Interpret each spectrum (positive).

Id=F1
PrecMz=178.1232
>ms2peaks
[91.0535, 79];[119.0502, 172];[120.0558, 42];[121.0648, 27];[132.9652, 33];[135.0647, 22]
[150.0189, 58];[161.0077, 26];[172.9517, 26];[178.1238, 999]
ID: Precursor loses C3H9N to 119.0502. By mass alone: 121.0648 C8H9O+, 91.0535 C7H7+. Often a marker: 91.0535 (benzyl or tropylium); isomers are possible. Retention 118 s.

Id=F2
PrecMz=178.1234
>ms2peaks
[114.9729, 49];[119.0495, 400] [C8H7O+ loss of C3H9N];[130.9979, 77];[155.9788, 157];[178.1221, 999] [precursor]
ID: Ion formula probably C11H16NO+. A better scan would help confirm this. Retention 160 s.

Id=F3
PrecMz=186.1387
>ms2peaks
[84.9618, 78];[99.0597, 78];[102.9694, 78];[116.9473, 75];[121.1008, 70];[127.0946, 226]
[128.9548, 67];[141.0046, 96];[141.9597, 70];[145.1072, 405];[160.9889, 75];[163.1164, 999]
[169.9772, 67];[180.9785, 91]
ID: By mass alone: 121.1008 C9H13+. Retention 216 s.

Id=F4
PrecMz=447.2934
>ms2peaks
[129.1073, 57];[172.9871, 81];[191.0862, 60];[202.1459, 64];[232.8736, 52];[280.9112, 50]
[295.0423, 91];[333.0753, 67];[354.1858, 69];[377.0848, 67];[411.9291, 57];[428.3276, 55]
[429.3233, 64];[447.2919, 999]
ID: Ion formula probably C21H44NaO8+. Another ion of the same compound would help confirm this. Retention 253 s.

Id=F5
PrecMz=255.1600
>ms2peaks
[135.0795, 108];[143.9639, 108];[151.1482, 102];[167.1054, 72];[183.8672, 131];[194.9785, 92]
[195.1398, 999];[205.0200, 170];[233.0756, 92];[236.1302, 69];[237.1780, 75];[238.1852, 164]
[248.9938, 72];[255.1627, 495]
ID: Ion formula probably C14H23O4+. A better scan would help confirm this. Retention 275 s.

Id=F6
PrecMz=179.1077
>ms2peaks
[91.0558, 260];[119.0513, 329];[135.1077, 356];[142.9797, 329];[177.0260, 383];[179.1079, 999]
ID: Ion formula probably C11H15O2+. A better scan would help confirm this. Retention 291 s.

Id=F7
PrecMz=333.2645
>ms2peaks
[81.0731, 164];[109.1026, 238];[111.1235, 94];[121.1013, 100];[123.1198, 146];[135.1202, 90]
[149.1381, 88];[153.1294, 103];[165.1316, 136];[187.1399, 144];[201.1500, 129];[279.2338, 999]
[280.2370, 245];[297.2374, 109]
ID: The ion is C18H37O5+. A better scan would help confirm this. Retention 292 s.

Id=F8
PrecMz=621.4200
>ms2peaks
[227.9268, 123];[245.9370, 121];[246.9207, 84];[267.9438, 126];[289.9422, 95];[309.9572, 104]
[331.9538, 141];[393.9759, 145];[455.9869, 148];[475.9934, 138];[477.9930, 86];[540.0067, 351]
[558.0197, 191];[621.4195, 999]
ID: Ion formula probably C30H62NaO11+. Another ion of the same compound would help confirm this. Some main peaks are unassigned, so the spectrum may be mixed. Retention 305 s.

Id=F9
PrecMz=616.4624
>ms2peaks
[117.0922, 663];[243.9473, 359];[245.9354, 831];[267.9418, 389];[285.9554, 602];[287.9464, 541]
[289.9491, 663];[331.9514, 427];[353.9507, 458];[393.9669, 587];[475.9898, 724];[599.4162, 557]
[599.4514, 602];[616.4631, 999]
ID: Ion formula probably C30H66NO11+. A better scan would help confirm this. Some main peaks are unassigned, so the spectrum may be mixed. Retention 306 s.

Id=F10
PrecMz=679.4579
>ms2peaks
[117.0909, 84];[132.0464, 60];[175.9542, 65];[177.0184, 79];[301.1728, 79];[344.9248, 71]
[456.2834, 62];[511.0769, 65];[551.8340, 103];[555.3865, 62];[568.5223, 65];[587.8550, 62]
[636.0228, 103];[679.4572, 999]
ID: Ion formula probably C33H68NaO12+. Another ion of the same compound would help confirm this. Retention 319 s.

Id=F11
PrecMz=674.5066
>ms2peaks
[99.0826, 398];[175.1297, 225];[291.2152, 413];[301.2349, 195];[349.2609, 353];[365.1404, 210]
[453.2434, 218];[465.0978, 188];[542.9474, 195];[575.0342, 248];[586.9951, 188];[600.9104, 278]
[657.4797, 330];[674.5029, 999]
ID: Ion formula probably C33H72NO12+. A better scan would help confirm this. Retention 322 s.

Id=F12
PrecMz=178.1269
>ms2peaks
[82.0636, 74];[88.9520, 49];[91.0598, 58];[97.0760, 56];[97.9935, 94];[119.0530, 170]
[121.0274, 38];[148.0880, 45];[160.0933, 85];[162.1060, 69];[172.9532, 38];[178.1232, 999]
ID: Precursor loses C3H9N to 119.0530. Retention 327 s.

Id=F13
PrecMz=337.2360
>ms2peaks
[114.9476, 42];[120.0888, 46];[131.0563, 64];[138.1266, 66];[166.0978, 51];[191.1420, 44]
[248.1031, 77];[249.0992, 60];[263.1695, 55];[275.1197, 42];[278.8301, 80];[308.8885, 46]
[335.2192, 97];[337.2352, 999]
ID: Ion formula probably C20H33O4+. A better scan would help confirm this. Retention 335 s.

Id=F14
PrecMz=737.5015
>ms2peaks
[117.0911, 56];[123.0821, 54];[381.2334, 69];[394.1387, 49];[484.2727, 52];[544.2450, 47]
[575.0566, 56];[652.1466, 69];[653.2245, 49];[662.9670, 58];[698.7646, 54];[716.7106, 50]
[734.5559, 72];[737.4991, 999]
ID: Ion formula probably C36H74NaO13+. Another ion of the same compound would help confirm this. Retention 335 s.

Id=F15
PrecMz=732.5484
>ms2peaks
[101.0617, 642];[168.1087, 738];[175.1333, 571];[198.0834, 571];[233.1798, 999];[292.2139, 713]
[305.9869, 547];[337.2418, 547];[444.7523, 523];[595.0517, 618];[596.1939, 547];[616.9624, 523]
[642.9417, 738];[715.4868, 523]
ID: Ion formula probably C36H78NO13+. A better scan would help confirm this. Some main peaks are unassigned, so the spectrum may be mixed. Retention 336 s.

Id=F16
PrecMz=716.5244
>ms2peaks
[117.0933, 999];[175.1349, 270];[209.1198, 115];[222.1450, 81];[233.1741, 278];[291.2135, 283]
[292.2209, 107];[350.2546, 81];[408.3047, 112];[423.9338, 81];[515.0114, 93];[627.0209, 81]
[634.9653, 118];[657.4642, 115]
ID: Ion formula probably C36H75O13+. The selected precursor is its M+1 isotope peak. Retention 338 s.

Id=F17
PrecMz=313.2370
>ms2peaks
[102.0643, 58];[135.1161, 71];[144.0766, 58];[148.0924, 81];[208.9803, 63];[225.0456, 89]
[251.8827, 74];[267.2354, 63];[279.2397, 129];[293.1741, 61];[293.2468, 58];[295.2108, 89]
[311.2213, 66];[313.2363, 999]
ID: The ion is C18H33O4+. A better scan would help confirm this. Retention 342 s.

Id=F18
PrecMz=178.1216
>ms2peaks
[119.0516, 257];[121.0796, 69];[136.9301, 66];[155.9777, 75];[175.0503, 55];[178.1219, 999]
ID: Ion formula probably C11H16NO+. A better scan would help confirm this. Retention 343 s.

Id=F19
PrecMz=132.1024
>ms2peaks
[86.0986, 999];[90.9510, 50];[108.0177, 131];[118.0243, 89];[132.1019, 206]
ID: The ion is C6H14NO2+. Retention 348 s.

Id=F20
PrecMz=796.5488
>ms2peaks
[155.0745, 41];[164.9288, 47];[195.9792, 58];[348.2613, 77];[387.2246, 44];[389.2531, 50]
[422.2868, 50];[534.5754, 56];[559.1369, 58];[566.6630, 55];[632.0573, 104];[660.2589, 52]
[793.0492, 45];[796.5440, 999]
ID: Ion formula probably C42H80NNaO9P+. Another ion of the same compound would help confirm this. Retention 352 s.

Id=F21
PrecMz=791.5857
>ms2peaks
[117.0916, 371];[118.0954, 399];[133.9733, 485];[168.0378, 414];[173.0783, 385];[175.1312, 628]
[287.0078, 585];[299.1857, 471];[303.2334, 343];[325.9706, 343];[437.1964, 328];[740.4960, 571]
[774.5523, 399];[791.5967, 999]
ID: Ion formula probably C42H84N2O9P+. A better scan would help confirm this. Retention 353 s.

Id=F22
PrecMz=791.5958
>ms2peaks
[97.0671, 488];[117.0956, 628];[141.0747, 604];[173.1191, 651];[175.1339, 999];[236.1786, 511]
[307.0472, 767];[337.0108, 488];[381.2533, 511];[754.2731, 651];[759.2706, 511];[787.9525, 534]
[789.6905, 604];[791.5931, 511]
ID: Ion formula probably C42H84N2O9P+. A better scan would help confirm this. Retention 354 s.

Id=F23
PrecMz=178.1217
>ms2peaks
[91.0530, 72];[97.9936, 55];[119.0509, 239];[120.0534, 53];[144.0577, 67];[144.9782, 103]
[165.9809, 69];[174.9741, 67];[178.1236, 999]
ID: Ion formula probably C11H16NO+. A better scan would help confirm this. Retention 363 s.

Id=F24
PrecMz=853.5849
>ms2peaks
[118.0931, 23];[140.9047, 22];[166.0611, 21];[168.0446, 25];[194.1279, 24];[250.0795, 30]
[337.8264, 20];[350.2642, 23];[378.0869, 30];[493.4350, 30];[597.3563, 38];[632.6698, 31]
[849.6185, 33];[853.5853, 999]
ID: Ion formula probably C42H86NaO15+. Another ion of the same compound would help confirm this. Retention 367 s.

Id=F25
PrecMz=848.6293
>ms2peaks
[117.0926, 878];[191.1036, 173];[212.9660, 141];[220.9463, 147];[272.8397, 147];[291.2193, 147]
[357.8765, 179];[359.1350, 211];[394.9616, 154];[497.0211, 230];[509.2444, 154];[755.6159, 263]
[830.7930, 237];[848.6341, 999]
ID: Ion formula probably C42H90NO15+. A better scan would help confirm this. Some main peaks are unassigned, so the spectrum may be mixed. Retention 368 s.

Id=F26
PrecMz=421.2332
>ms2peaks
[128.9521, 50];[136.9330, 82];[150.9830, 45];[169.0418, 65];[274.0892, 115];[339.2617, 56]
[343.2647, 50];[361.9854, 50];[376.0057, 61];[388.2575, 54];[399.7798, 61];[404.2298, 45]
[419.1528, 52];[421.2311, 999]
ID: Ion formula probably C18H39NaO7P+. A better scan would help confirm this. Retention 370 s.

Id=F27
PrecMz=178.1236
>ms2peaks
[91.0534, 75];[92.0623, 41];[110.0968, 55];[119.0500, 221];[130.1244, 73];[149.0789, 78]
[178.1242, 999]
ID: Precursor loses C3H9N to 119.0500. By mass alone: 110.0968 C7H12N+, 91.0534 C7H7+. Often a marker: 91.0534 (benzyl or tropylium); isomers are possible. Retention 374 s.

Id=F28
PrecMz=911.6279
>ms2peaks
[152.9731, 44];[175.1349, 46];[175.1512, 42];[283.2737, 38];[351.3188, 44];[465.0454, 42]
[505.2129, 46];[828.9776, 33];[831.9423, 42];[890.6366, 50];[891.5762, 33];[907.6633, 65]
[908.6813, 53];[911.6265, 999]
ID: Ion formula probably C45H92NaO16+. Another ion of the same compound would help confirm this. Retention 382 s.

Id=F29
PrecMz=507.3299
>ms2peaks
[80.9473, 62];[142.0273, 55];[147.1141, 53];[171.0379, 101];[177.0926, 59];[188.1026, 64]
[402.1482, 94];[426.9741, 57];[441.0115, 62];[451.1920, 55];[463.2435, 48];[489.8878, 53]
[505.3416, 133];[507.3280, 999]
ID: Ion formula probably C27H48NaO7+. A better scan would help confirm this. Retention 388 s.

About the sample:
Instrument: maXis
Study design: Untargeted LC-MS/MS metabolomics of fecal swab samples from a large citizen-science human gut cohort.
Run type: blank
Dataset: AmericanGut3K dataset
MassIVE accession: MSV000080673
